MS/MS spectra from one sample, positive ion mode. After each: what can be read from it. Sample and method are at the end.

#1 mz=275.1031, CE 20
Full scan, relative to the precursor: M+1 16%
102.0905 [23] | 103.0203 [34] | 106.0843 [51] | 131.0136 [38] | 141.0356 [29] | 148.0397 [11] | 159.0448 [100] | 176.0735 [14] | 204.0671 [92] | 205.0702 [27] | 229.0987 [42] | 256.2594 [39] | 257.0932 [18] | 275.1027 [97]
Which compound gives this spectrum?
Precursor loses H2O to 257.0932. Observed at 21.1 min.

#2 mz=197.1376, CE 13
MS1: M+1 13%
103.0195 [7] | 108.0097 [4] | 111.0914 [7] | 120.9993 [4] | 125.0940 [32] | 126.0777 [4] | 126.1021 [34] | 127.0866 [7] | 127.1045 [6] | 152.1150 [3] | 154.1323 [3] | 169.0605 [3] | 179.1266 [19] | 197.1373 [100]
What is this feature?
Precursor loses H2O to 179.1266. Small ions: 154.1323 C8H16N3+. Observed at 21.1 min.

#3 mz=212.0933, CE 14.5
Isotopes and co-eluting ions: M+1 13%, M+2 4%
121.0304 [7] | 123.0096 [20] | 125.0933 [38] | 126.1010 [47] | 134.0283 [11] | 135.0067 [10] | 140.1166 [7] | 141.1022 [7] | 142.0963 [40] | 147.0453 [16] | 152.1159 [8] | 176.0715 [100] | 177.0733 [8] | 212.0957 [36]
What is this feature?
Precursor loses 2 H2O to 176.0715. Small ions: 126.1010 C6H12N3+. Observed at 21.1 min.

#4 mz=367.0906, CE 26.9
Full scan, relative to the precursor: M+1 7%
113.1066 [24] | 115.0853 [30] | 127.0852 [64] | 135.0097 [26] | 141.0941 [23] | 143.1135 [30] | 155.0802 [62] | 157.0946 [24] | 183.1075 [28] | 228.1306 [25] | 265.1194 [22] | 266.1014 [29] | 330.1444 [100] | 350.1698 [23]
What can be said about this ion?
Small ions: 155.0802 C7H11N2O2+, 127.0852 C6H11N2O+, 115.0853 C5H11N2O+, 113.1066 C6H13N2+. Observed at 21.2 min.

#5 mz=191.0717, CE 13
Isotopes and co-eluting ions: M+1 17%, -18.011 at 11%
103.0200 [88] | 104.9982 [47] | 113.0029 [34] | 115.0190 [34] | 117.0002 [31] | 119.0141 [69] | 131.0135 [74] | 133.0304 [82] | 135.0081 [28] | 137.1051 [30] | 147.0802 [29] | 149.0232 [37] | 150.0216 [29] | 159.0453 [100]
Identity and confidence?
Precursor loses CH4O to 159.0453. Observed at 21.2 min.

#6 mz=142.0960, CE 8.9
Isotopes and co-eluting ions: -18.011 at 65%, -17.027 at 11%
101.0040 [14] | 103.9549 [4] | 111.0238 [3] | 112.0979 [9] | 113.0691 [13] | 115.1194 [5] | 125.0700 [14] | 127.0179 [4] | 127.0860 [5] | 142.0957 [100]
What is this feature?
Precursor loses NH3 to 125.0700. Small ions: 125.0700 C6H9N2O+. Observed at 21.2 min.

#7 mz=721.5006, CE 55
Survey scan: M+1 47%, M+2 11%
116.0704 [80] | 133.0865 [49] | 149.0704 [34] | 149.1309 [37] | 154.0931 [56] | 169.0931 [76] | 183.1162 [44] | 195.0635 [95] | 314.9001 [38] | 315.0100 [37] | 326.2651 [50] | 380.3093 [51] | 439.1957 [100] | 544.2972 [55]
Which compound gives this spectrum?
Small ions: 149.1309 C11H17+. Observed at 21.2 min.

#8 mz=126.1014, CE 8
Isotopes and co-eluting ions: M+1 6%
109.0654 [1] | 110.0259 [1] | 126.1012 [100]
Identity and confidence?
The ion is C6H12N3+. A better scan would help confirm this. Observed at 21.2 min.

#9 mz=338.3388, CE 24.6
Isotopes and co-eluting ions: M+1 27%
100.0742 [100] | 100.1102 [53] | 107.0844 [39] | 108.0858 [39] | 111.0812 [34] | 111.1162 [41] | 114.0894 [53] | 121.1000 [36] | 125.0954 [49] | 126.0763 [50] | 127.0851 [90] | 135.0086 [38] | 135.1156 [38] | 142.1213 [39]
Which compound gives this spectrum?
Ion formula probably C22H44NO+. A better scan would help confirm this. Much of the strong signal is not assigned to this ion. Observed at 21.3 min.

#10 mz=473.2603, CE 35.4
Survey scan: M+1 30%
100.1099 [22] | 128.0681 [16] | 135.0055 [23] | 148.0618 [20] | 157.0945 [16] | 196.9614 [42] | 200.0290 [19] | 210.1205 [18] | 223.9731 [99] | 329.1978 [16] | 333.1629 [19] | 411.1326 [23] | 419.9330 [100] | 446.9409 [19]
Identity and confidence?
Unassigned. Observed at 21.3 min.

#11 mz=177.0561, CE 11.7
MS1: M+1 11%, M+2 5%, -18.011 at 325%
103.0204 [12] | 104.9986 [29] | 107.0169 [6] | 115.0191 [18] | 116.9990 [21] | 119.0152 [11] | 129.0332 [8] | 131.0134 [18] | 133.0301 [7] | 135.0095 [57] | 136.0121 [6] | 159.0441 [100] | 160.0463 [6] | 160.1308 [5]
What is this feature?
Reads as aluminium adduct ion (AlC5H12NO4+). Estimated probability 0.73. Observed at 21.4 min.

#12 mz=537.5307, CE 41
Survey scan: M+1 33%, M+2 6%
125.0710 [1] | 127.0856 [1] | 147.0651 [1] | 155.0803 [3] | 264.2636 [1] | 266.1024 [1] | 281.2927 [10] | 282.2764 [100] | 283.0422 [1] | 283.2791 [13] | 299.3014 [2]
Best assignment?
[M+H]+ of C34H68N2O2; a weak lead is N-[2-(hexadecanoylamino)ethyl]hexadecanamide, CCCCCCCCCCCCCCCC(=O)NCCNC(=O)CCCCCCCCCCCCCCC or something close to it. Likely class: Fatty Acyls. Estimated probability 0.67. Observed at 21.4 min.
Peak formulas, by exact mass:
- 281.2927 C18H37N2+
- 282.2764 C18H36NO+
Candidates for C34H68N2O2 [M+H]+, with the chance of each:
- N-[2-(hexadecanoylamino)ethyl]hexadecanamide, CCCCCCCCCCCCCCCC(=O)NCCNC(=O)CCCCCCCCCCCCCCC, p=0.67
- something else, p=0.33

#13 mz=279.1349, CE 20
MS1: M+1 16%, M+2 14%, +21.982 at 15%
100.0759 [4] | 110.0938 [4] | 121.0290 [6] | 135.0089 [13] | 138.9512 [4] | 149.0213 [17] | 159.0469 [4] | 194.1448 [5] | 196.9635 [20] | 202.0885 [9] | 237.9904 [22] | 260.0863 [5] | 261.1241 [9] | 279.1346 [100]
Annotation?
Precursor loses H2O to 261.1241. Observed at 21.4 min.

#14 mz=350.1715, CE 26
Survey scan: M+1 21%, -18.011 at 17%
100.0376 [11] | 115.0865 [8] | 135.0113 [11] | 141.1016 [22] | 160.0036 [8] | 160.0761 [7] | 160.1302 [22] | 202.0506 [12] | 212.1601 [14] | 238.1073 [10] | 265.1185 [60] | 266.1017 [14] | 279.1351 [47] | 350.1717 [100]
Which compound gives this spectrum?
Unknown. Observed at 21.4 min.

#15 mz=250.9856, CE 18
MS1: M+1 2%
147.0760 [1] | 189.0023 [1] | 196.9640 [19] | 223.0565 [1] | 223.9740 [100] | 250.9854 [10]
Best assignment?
Likely inorganic or metal-containing ion. A better scan would help confirm this. Estimated probability 0.78. Observed at 21.5 min.

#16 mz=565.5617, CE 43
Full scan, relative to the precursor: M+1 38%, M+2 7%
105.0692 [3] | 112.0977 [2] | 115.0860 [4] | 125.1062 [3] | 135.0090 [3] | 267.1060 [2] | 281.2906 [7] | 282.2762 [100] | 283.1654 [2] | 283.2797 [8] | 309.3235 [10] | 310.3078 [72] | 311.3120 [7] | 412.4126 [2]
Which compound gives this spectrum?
Likely N-[2-(hexadecanoylamino)ethyl]octadecanamide, CCCCCCCCCCCCCCCCCC(=O)NCCNC(=O)CCCCCCCCCCCCCCC or a close isomer (C36H72N2O2, [M+H]+). Estimated probability 0.71. Observed at 21.5 min.
Peak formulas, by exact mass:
- 115.0860 C5H11N2O+
- 282.2762 C18H36NO+
- 309.3235 C20H41N2+
- 310.3078 C20H40NO+
Candidates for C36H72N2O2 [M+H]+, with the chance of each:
- N-[2-(hexadecanoylamino)ethyl]octadecanamide, CCCCCCCCCCCCCCCCCC(=O)NCCNC(=O)CCCCCCCCCCCCCCC, p=0.71
- something else, p=0.29

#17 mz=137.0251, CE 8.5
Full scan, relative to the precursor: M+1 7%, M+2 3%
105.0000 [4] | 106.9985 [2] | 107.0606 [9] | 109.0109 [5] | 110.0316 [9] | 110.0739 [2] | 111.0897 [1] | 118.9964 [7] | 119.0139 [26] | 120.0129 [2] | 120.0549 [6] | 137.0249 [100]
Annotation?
Ion formula probably C4H9O3S+. A better scan would help confirm this. Observed at 21.6 min.

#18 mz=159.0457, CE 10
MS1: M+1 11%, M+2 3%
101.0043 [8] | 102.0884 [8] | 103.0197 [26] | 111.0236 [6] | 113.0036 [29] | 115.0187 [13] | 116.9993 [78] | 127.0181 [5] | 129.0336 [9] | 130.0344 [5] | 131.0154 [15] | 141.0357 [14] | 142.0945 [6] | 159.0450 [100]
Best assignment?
Precursor loses H2O to 141.0357, C2H4 to 131.0154, C3H6 to 116.9993, C2H6O to 113.0036. Observed at 21.6 min.

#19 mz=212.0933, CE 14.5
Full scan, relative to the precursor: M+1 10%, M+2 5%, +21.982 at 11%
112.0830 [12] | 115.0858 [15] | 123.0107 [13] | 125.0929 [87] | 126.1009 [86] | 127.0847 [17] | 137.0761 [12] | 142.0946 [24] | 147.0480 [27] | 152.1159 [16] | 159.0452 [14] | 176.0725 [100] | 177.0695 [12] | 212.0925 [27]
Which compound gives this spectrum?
Precursor loses 2 H2O to 176.0725. Small ions: 126.1009 C6H12N3+. Observed at 21.7 min.

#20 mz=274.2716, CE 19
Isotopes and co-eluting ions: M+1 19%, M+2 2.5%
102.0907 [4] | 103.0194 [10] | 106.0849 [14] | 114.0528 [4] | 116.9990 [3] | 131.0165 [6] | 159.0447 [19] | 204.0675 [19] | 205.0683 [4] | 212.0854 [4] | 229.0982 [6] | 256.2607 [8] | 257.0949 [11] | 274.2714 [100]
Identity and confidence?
C16H36NO2+; most likely C16H35NO2 as [M+H]+. No structure assigned. Observed at 21.7 min.

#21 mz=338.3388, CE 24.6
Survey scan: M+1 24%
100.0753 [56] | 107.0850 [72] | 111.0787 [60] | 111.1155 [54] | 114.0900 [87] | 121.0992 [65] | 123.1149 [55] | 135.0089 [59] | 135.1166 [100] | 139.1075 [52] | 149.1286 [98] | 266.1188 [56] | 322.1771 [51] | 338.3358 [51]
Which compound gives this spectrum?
Small ions: 114.0900 C6H12NO+, 111.1155 C8H15+. Observed at 21.8 min.

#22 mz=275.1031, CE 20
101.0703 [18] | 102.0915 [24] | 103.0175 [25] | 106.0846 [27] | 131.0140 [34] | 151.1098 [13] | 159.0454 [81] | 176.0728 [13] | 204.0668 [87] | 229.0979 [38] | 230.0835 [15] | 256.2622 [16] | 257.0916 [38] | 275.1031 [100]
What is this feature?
Precursor loses H2O to 257.0916, CH2O2 to 229.0979. Small ions: 151.1098 C10H15O+, 101.0703 C4H9N2O+. Observed at 21.9 min.

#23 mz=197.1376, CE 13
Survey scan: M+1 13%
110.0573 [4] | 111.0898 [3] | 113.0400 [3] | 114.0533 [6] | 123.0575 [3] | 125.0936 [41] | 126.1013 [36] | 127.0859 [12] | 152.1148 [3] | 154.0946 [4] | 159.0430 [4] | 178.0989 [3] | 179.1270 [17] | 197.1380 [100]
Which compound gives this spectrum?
Tentative formulas, best first: C9H17N4O+ (46% of fragment height). If right, neutral C9H16N4O, [M+H]+. Assuming C9H17N4O+: fragment formulas: 179.1270 C9H15N4+, 127.0859 C6H11N2O+, 126.1013 C6H12N3+, 111.0898 C6H11N2+. Precursor loses H2O to 179.1270. Observed at 21.9 min.

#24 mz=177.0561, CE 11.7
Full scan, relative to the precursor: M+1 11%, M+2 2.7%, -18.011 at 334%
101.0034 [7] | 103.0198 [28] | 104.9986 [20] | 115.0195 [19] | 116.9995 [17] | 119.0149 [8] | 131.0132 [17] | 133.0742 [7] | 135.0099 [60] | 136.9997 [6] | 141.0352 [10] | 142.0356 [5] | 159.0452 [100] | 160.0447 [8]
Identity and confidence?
Reads as aluminium adduct ion (AlC5H12NO4+). Estimated probability 0.73. Observed at 21.9 min.

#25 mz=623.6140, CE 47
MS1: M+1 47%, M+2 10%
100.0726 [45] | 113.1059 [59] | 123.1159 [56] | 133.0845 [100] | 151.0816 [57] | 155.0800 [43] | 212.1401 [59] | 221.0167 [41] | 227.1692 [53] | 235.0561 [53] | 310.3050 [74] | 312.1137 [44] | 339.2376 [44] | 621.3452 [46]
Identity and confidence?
Small ions: 155.0800 C7H11N2O2+, 133.0845 C6H13O3+, 123.1159 C9H15+, 113.1059 C6H13N2+. Observed at 22.0 min.

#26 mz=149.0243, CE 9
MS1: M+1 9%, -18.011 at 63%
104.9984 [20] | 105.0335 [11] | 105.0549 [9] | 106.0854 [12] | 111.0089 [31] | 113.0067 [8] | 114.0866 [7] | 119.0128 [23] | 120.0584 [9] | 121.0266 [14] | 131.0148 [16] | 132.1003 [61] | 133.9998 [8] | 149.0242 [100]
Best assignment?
Precursor loses H2O to 131.0148, CH2O to 119.0128, CO2 to 105.0335. Observed at 22.0 min.

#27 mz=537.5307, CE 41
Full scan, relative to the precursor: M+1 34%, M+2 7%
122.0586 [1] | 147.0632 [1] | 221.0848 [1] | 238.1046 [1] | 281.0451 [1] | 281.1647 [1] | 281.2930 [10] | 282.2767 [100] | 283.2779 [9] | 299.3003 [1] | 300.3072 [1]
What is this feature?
[M+H]+ of C34H68N2O2; a weak lead is N-[2-(hexadecanoylamino)ethyl]hexadecanamide, CCCCCCCCCCCCCCCC(=O)NCCNC(=O)CCCCCCCCCCCCCCC or something close to it. Likely class: Fatty Acyls. Estimated probability 0.67. Observed at 22.1 min.
Peak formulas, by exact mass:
- 281.2930 C18H37N2+
- 282.2767 C18H36NO+
Candidates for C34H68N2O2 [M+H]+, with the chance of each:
- N-[2-(hexadecanoylamino)ethyl]hexadecanamide, CCCCCCCCCCCCCCCC(=O)NCCNC(=O)CCCCCCCCCCCCCCC, p=0.67
- something else, p=0.33

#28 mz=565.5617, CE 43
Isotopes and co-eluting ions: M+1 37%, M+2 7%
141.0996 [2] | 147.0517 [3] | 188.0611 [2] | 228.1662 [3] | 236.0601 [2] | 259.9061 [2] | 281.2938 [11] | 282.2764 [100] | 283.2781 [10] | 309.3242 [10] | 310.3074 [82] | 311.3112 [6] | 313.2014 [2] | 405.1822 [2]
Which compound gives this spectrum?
[M+H]+ of C36H72N2O2; a weak lead is N-[2-(hexadecanoylamino)ethyl]octadecanamide, CCCCCCCCCCCCCCCCCC(=O)NCCNC(=O)CCCCCCCCCCCCCCC or something close to it. A better scan would help confirm this. Estimated probability 0.61. Observed at 22.1 min.
Peak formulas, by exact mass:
- 282.2764 C18H36NO+
- 309.3242 C20H41N2+
- 310.3074 C20H40NO+
Candidates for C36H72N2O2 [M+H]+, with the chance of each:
- N-[2-(hexadecanoylamino)ethyl]octadecanamide, CCCCCCCCCCCCCCCCCC(=O)NCCNC(=O)CCCCCCCCCCCCCCC, p=0.61
- something else, p=0.39

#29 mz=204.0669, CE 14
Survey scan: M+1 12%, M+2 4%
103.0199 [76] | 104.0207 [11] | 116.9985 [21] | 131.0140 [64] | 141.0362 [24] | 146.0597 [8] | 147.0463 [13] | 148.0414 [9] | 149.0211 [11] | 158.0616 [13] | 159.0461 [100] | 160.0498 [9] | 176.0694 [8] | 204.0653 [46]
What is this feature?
Precursor loses CH3NO to 159.0461, CH2O2 to 158.0616. Observed at 22.2 min.

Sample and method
Organism or sample type: Homo sapiens
Instrument: Agilent 6550 QTOF
Method: HILIC positive mode
Material: follicular fluid
Sample: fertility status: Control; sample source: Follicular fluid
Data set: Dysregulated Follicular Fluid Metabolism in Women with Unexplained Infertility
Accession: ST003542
